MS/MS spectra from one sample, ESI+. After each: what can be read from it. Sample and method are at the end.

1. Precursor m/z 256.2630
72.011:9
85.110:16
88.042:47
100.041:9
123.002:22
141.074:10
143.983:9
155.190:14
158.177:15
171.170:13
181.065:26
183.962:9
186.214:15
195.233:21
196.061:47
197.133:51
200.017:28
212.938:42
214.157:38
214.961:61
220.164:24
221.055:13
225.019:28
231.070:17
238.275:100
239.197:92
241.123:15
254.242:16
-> Best ion formula, uncertain: C16H34NO+. Observed at 627 s.

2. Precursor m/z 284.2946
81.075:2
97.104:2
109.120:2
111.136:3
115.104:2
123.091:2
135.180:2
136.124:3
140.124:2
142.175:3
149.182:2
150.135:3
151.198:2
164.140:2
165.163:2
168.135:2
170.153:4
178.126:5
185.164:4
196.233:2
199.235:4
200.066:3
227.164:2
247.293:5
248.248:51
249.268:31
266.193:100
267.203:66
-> Best ion formula, uncertain: C18H38NO+. This scan alone may not settle the call. Much of the strong signal is not assigned to this ion. Observed at 651 s.

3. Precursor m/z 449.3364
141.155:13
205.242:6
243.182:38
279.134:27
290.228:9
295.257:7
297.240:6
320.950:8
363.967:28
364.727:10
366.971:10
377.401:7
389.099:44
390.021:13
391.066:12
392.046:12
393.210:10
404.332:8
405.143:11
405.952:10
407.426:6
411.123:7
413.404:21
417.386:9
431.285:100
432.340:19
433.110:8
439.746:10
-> Best ion formula, uncertain: C26H45N2O4+. This scan alone may not settle the call. Observed at 645 s.

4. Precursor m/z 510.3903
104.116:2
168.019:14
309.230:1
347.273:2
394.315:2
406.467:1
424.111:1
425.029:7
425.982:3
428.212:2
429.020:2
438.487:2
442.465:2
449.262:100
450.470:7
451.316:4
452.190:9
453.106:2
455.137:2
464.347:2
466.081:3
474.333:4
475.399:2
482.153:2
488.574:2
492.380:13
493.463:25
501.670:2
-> Best ion formula, uncertain: C26H57NO6P+. Much of the strong signal is not assigned to this ion. Observed at 602 s.

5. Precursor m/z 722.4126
191.143:2 "C13H19O+"
213.125:19 "C13H18NaO+"
214.128:1
532.278:50
533.281:7
722.413:100 "precursor"
-> [M+Na]+ of C42H57N3O6; best candidate, uncertain: Antioxidant TH-1790, Cc1cc(C(C)(C)C)c(O)c(C)c1Cn1c(=O)n(Cc2c(C)cc(C(C)(C)C)c(O)c2C)c(=O)n(Cc2c(C)cc(C(C)(C)C)c(O)c2C)c1=O. Likely class: Benzene and substituted derivatives. Confidence 0.57. Observed at 633 s.
Candidates for C42H57N3O6 [M+Na]+, with the chance of each: Antioxidant TH-1790, Cc1cc(C(C)(C)C)c(O)c(C)c1Cn1c(=O)n(Cc2c(C)cc(C(C)(C)C)c(O)c2C)c(=O)n(Cc2c(C)cc(C(C)(C)C)c(O)c2C)c1=O (0.57) | CCc1cc(Cn2c(=O)n(Cc3cc(CC)c(O)c(C(C)(C)C)c3)c(=O)n(Cc3cc(CC)c(O)c(C(C)(C)C)c3)c2=O)cc(C(C)(C)C)c1O (0.04) | CC(C)c1cc(Cn2c(=O)n(Cc3cc(C(C)C)c(O)c(C(C)C)c3)c(=O)n(Cc3cc(C(C)C)c(O)c(C(C)C)c3)c2=O)cc(C(C)C)c1O (0.04) | something else (0.35)

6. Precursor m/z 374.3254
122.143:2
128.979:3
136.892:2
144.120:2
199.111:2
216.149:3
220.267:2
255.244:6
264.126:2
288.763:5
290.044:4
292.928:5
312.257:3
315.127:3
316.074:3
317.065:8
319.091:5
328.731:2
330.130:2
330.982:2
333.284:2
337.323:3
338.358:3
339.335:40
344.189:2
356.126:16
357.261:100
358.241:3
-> Best ion formula, uncertain: C21H44NO4+. This scan alone may not settle the call. Much of the strong signal is not assigned to this ion. Observed at 590 s.

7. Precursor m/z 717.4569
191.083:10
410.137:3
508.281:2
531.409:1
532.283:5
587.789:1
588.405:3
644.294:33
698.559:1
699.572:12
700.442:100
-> Best ion formula, uncertain: C42H61N4O6+. This scan alone may not settle the call. Much of the strong signal is not assigned to this ion. Observed at 642 s.

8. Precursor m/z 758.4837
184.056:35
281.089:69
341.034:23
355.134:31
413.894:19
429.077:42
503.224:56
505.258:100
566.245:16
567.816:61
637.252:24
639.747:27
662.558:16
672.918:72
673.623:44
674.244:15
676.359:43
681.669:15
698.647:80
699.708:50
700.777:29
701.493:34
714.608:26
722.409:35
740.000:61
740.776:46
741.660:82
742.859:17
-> Best ion formula, uncertain: C44H64N5O6+. This ion alone may not settle the call. Much of the strong signal is not assigned to this ion. Observed at 637 s.

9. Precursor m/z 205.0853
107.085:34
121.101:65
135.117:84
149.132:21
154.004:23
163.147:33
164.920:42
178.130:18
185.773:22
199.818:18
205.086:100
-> Composition C12H13O3+; not identified further. This scan alone may not settle the call. Observed at 687 s.

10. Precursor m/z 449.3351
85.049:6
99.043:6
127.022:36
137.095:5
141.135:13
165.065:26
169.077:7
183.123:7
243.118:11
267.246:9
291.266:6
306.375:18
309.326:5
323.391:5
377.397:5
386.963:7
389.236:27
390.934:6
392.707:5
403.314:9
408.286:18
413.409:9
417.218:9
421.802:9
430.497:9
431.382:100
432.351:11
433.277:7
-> Best ion formula, uncertain: C26H45N2O4+. This scan alone may not settle the call. Observed at 676 s.

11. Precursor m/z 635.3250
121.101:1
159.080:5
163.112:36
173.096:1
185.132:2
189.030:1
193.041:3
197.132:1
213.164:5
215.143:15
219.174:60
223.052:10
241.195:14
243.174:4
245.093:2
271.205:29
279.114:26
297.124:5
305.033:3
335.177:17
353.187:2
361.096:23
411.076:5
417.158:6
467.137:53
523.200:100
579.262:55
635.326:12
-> Neutral losses: C4H8 to 579.262. Small ions: 163.112 C11H15O+. Candidate ion formulas, none certain: C34H53O7P2+ (100% of fragment height). Observed at 615 s.

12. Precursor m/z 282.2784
95.085:4 "C7H11+"
97.101:6 "C7H13+"
100.076:3 "C5H10NO+"
109.101:3 "C8H13+"
111.080:2 "C7H11O+"
111.117:4 "C8H15+"
114.091:5 "C6H12NO+"
121.101:3 "C9H13+"
123.117:2 "C9H15+"
125.096:2 "C8H13O+"
128.107:4 "C7H14NO+"
135.117:6 "C10H15+"
139.112:2 "C9H15O+"
142.123:3 "C8H16NO+"
149.133:5 "C11H17+"
153.128:2 "C10H17O+"
156.138:3 "C9H18NO+"
163.148:4
170.154:3 "C10H20NO+"
177.164:3
184.170:2 "C11H22NO+ (loss of C7H14)"
191.180:2
198.185:2 "C12H24NO+ (loss of C6H12)"
212.201:2 "C13H26NO+ (loss of C5H10)"
226.217:2 "C14H28NO+ (loss of C4H8)"
247.242:24 "C18H31+ (loss of H2O + NH3)"
265.253:25 "C18H33O+ (loss of NH3)"
282.279:100 "precursor"
-> Tentatively the lipid FA 18:1 amide (C18H35NO, [M+H]+). Confidence 0.61. Observed at 700 s.

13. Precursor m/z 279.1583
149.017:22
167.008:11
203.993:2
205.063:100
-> Best ion formula, uncertain: C16H23O4+. This scan alone may not settle the call. Much of the strong signal is not assigned to this ion. Observed at 686 s.

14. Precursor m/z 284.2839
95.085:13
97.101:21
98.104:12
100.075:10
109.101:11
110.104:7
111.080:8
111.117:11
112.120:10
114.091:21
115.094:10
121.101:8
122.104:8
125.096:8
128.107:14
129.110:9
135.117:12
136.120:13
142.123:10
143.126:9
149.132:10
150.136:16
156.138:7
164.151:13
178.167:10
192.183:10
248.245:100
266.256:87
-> Unknown. Observed at 600 s.

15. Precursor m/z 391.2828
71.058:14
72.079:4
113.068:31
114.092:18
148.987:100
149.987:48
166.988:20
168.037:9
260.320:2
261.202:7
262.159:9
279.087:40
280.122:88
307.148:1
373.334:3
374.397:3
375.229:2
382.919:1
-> Best ion formula, uncertain: C24H39O4+. This scan alone may not settle the call. Much of the strong signal is not assigned to this ion. Observed at 674 s.

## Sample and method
Species: Homo sapiens
This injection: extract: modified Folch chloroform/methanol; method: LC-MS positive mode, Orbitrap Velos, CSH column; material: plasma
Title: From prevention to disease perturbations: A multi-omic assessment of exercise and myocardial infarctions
